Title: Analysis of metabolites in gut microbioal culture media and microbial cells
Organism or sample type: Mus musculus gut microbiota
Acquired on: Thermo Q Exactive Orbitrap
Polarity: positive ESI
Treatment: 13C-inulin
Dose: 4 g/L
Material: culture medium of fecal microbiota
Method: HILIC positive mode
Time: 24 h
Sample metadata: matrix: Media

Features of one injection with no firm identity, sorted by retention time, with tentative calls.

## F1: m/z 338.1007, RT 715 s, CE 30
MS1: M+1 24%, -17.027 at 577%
202.0708 100 C8H12NO5+
146.0269 86 C5H8NO2S+
249.0536 53 C8H13N2O5S+ (loss of C3H7NO2)
120.0115 50 C3H6NO2S+
232.0270 48 C8H10NO5S+
184.0602 46 C8H10NO4+
70.0658 37 C4H8N+
148.0603 24 C5H10NO4+
84.0449 24 C4H6NO+
84.0814 23 C5H10N+
130.0499 20 C5H8NO3+
275.0690 19 C10H15N2O5S+ (loss of CH5NO2)
74.0065 16 C2H4NS+
112.0872 15 C5H10N3+
Assignment: Tentative composition C11H20N3O7S+. Another ion of the same compound would help confirm this.

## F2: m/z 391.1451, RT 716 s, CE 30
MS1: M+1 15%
147.0762 100 C5H11N2O3+
130.0498 96 C5H8NO3+
102.0553 96 C4H8NO2+
227.0659 80 C9H11N2O5+
84.0449 70 C4H6NO+
129.1022 58 C6H13N2O+
244.0924 57 C9H14N3O5+
84.0813 53 C5H10N+
181.0605 47 C8H9N2O3+
262.1028 46 C9H16N3O6+
199.0711 33 C8H11N2O4+
129.0658 29 C5H9N2O2+
245.0765 29 C9H13N2O6+
209.0554 29 C9H9N2O4+
Assignment: [M+H]+ of C14H22N4O9; a weak lead is Glu-Asp-Gln, NC(=O)CCC(NC(=O)C(CC(=O)O)NC(=O)C(N)CCC(=O)O)C(=O)O or something close to it.
Structure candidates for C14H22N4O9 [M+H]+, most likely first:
- Glu-Asp-Gln, NC(=O)CCC(NC(=O)C(CC(=O)O)NC(=O)C(N)CCC(=O)O)C(=O)O: 14%
- other: 86%

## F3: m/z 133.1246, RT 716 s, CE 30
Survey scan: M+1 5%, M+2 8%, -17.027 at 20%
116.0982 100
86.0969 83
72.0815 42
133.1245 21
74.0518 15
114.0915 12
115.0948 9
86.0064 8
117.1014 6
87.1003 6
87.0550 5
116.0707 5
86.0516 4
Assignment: Tentative composition C6H15N2O+. What was isolated is the M+2 isotope of that ion.

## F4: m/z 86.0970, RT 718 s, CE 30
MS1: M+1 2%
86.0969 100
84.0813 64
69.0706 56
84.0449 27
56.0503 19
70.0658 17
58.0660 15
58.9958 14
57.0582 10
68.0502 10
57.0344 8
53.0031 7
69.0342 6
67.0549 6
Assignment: C5H12N+; most likely C5H11N as [M+H]+. No structure assigned.

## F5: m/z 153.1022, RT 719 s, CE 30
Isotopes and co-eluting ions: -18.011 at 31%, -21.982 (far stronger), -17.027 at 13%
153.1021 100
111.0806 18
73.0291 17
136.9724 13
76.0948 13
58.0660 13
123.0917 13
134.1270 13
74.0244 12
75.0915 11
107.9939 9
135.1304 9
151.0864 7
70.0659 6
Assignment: Tentative composition C8H13N2O+. This scan alone may not settle the call.

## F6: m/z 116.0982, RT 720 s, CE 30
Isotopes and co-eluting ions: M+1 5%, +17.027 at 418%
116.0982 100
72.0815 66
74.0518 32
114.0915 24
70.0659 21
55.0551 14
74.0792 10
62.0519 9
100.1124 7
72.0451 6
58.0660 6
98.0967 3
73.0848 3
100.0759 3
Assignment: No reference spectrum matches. Formula: undetermined. Mass differences fit C3H6 to 74.0518.

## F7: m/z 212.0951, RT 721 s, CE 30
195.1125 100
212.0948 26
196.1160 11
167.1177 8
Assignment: Tentative composition C7H18NO4S+. Some main peaks are unassigned, so the spectrum may be mixed. The spectrum may be mixed.

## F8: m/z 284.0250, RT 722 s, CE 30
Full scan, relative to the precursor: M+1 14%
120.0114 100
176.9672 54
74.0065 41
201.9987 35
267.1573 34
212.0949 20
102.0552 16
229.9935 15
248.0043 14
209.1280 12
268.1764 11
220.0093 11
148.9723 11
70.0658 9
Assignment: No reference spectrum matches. Formula: undetermined. Mass differences fit 2 H2O to 248.0043, 3 H2O to 229.9935, CH2O2 + H2O to 220.0093. By mass alone: 70.0658 C4H8N+.

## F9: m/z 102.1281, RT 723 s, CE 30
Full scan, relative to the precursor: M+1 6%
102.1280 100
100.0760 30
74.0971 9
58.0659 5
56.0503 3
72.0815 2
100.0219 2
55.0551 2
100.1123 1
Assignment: Tentative composition C6H16N+. This spectrum alone may not be enough to confirm it.

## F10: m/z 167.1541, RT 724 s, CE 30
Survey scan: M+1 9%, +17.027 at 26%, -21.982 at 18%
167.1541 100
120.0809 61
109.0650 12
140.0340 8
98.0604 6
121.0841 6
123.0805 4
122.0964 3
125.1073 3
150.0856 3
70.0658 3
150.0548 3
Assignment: Tentative composition C10H19N2+. This spectrum alone may not be enough to confirm it.

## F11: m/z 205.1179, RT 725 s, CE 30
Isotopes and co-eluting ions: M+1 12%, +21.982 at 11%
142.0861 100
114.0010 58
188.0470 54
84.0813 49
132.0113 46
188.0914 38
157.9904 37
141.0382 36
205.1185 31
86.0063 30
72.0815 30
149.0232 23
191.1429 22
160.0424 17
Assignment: Tentative composition C8H17N2O4+. Some main peaks are unassigned, so the spectrum may be mixed.

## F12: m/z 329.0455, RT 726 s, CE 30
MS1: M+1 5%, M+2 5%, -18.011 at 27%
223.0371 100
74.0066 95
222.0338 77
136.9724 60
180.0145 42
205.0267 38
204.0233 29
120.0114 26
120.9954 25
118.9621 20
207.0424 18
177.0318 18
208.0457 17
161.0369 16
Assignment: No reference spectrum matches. Formula: undetermined.

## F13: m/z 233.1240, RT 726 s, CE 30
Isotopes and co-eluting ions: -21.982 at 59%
233.1239 100 precursor
77.0707 50 C2H9N2O+
128.0706 44 C6H10NO2+
60.0564 41
72.0815 30 C4H10N+
174.0758 23 C7H12NO4+ (loss of CH5N3)
84.0813 21 C5H10N+
130.0975 18 C5H12N3O+
216.0977 17 C8H14N3O4+ (loss of NH3)
70.0658 16 C4H8N+
214.1288 14
158.0269 13
130.0861 12 C6H12NO2+
185.1387 10
Assignment: C8H17N4O4+; most likely C8H16N4O4 as [M+H]+. No structure assigned. Class: Carboxylic acids and derivatives. This scan alone may not settle the call.
Structure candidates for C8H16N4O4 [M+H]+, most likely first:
- 5-carbamimidamido-2-(carboxymethylamino)pentanoic acid, N=C(N)NCCCC(NCC(=O)O)C(=O)O: 12%
- other: 88%

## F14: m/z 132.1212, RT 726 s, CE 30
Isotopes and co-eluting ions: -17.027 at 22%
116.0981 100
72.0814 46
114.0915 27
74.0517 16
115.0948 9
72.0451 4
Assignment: The ion is C6H15N2O+. What was isolated is the M+1 isotope of that ion.

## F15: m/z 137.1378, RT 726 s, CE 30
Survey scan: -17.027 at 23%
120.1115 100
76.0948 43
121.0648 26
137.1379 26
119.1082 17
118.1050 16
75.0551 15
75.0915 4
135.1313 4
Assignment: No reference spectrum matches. Formula: undetermined. Mass differences fit NH3 to 120.1115.
